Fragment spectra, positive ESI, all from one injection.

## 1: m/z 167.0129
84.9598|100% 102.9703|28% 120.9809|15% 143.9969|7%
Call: Likely inorganic or metal-containing ion. Retention time: 255 s.

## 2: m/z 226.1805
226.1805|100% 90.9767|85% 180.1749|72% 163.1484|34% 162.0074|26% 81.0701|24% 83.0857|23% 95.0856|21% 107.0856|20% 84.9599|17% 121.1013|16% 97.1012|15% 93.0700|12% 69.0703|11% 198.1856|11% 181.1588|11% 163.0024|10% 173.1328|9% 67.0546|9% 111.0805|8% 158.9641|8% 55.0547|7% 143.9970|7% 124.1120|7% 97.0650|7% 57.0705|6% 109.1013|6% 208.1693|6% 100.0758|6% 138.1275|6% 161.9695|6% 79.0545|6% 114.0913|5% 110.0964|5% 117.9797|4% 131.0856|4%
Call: Best ion formula, uncertain: C13H24NO2+. Retention time: 258 s.
Fragment ions: m/z 55.0547 C4H7+; m/z 57.0705 C4H9+; m/z 67.0546 C5H7+; m/z 69.0703 C5H9+; m/z 79.0545 C6H7+; m/z 81.0701 C6H9+; m/z 83.0857 C6H11+; m/z 93.0700 C7H9+; m/z 95.0856 C7H11+; m/z 97.0650 C6H9O+; m/z 97.1012 C7H13+; m/z 100.0758 C5H10NO+; m/z 107.0856 C8H11+; m/z 109.1013 C8H13+; m/z 110.0964 C7H12N+; m/z 111.0805 C7H11O+; m/z 114.0913 C6H12NO+; m/z 121.1013 C9H13+; m/z 124.1120 C8H14N+; m/z 131.0856 C10H11+ (C3H13NO2 lost); m/z 138.1275 C9H16N+ (C4H8O2 lost); m/z 163.1484 C12H19+ (CH5NO2 lost); m/z 173.1328 C13H17+ (2 H2O + NH3 lost); m/z 180.1749 C12H22N+ (CH2O2 lost); m/z 181.1588 C12H21O+ (CH3NO lost); m/z 198.1856 C12H24NO+ (CO lost); m/z 208.1693 C13H22NO+ (H2O lost); m/z 226.1805 precursor

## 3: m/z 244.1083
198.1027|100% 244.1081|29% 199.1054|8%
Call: Likely formula C13H13N3O2 ([M+H]+, ion C13H14N3O2+). Retention time: 253 s.
Fragment ions: m/z 198.1027 C12H12N3+ (CH2O2 lost); m/z 244.1081 precursor

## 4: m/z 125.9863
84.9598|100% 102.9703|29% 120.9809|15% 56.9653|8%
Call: Likely calcium adduct ion: CaC3H4NO2+. Retention time: 259 s.

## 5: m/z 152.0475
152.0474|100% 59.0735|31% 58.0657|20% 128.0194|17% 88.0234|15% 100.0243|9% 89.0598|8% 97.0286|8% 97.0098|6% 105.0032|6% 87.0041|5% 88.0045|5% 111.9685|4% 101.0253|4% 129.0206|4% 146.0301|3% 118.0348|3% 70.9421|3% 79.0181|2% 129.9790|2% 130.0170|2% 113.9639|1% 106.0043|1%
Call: Best ion formula, uncertain: C6H11KNO+. Another ion of the same compound would help confirm this. Retention time: 260 s.

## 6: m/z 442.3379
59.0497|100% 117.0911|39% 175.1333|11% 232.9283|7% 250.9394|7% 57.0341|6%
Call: [M+NH4]+ of C21H44O8, probably PPG (7), CC(O)COC(C)COC(C)COC(C)COC(C)COC(C)COC(C)CO. Retention time: 253 s.
Candidates for C21H44O8 [M+NH4]+, with the chance of each: PPG (7), CC(O)COC(C)COC(C)COC(C)COC(C)COC(C)COC(C)CO, p=0.85; CC(O)COCC(C)OCC(C)OCC(C)OCC(C)OCC(C)OCC(C)O, p=0.03; not listed, p=0.12
Fragment ions: m/z 57.0341 C3H5O+; m/z 59.0497 C3H7O+; m/z 117.0911 C6H13O2+; m/z 175.1333 C9H19O3+

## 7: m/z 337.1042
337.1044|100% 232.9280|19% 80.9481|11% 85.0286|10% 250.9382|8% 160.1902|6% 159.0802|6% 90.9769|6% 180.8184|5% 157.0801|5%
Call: Best ion formula, uncertain: C18H18NaO5+. Another ion of the same compound would help confirm this. Retention time: 256 s.

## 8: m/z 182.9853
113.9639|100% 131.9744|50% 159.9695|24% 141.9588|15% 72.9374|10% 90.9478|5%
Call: Likely inorganic or metal-containing ion. Retention time: 255 s.

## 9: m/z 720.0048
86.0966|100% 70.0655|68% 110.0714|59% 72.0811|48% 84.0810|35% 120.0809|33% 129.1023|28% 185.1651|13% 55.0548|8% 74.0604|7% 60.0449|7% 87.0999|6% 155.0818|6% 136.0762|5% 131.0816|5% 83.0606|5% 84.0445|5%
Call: Fragments with one fitting formula: 155.0818 C7H11N2O2+, 136.0762 C8H10NO+, 131.0816 C5H11N2O2+, 129.1023 C6H13N2O+, 120.0809 C8H10N+, 110.0714 C5H8N3+, 86.0966 C5H12N+, 84.0810 C5H10N+, 74.0604 C3H8NO+, 72.0811 C4H10N+, 70.0655 C4H8N+, 60.0449 C2H6NO+, 55.0548 C4H7+. Often a marker: 120.0809 (phenylalanine immonium), 110.0714 (histidine immonium), 86.0966 (leucine or isoleucine immonium); isomers are possible. No formula scored well. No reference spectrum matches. Retention time: 261 s.

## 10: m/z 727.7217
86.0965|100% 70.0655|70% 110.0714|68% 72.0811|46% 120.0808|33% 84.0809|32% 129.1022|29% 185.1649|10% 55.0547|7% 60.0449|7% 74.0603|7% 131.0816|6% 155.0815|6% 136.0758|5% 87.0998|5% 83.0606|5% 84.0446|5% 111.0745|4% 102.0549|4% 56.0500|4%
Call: Fragments with one fitting formula: 155.0815 C7H11N2O2+, 136.0758 C8H10NO+, 131.0816 C5H11N2O2+, 129.1022 C6H13N2O+, 120.0808 C8H10N+, 110.0714 C5H8N3+, 86.0965 C5H12N+, 84.0809 C5H10N+, 83.0606 C4H7N2+, 74.0603 C3H8NO+, 72.0811 C4H10N+, 70.0655 C4H8N+, 60.0449 C2H6NO+, 55.0547 C4H7+. Often a marker: 120.0808 (phenylalanine immonium), 110.0714 (histidine immonium), 86.0965 (leucine or isoleucine immonium); isomers are possible. No formula scored well. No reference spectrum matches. Retention time: 259 s.

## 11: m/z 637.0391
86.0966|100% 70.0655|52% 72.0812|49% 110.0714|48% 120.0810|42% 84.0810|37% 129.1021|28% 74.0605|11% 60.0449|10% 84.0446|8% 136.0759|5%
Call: Fragments with one fitting formula: 136.0759 C8H10NO+, 129.1021 C6H13N2O+, 120.0810 C8H10N+, 110.0714 C5H8N3+, 86.0966 C5H12N+, 84.0810 C5H10N+, 84.0446 C4H6NO+, 74.0605 C3H8NO+, 72.0812 C4H10N+, 70.0655 C4H8N+, 60.0449 C2H6NO+. Often a marker: 120.0810 (phenylalanine immonium), 110.0714 (histidine immonium), 86.0966 (leucine or isoleucine immonium); isomers are possible. No formula scored well. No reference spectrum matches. Retention time: 262 s.

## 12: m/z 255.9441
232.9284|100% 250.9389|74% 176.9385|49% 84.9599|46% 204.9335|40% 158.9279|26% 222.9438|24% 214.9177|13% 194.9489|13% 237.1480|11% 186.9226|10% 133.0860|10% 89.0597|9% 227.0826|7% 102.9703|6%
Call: Likely inorganic or metal-containing ion. Retention time: 256 s.

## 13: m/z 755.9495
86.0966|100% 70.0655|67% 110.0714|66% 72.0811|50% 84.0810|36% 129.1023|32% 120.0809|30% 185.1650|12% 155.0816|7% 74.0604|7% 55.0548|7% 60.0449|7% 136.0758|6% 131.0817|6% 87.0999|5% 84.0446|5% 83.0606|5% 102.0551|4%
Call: Fragments with one fitting formula: 155.0816 C7H11N2O2+, 136.0758 C8H10NO+, 131.0817 C5H11N2O2+, 129.1023 C6H13N2O+, 120.0809 C8H10N+, 110.0714 C5H8N3+, 86.0966 C5H12N+, 84.0810 C5H10N+, 74.0604 C3H8NO+, 72.0811 C4H10N+, 70.0655 C4H8N+, 60.0449 C2H6NO+, 55.0548 C4H7+. Often a marker: 120.0809 (phenylalanine immonium), 110.0714 (histidine immonium), 86.0966 (leucine or isoleucine immonium); isomers are possible. No formula scored well. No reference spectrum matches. Retention time: 259 s.

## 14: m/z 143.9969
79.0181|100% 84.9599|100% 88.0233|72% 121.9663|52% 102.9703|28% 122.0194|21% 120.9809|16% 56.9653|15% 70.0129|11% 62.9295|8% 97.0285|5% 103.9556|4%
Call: Likely inorganic or metal-containing ion. This scan alone may not settle the call. Retention time: 252 s.

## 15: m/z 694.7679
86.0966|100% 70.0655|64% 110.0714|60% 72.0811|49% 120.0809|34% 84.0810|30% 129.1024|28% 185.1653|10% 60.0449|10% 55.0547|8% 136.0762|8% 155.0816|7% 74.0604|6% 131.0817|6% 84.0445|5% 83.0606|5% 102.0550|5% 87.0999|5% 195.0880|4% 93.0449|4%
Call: Fragments with one fitting formula: 155.0816 C7H11N2O2+, 136.0762 C8H10NO+, 131.0817 C5H11N2O2+, 129.1024 C6H13N2O+, 120.0809 C8H10N+, 110.0714 C5H8N3+, 86.0966 C5H12N+, 84.0810 C5H10N+, 84.0445 C4H6NO+, 74.0604 C3H8NO+, 72.0811 C4H10N+, 70.0655 C4H8N+, 60.0449 C2H6NO+, 55.0547 C4H7+. Often a marker: 120.0809 (phenylalanine immonium), 110.0714 (histidine immonium), 86.0966 (leucine or isoleucine immonium); isomers are possible. No formula scored well. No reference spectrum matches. Retention time: 262 s.

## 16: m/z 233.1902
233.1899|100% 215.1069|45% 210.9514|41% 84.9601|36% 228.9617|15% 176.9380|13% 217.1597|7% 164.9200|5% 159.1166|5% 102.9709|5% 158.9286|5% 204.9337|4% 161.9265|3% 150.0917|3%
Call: Best ion formula, uncertain: C16H25O+. Another ion of the same compound would help confirm this. Some main peaks are unassigned, so the spectrum may be mixed. Retention time: 257 s.
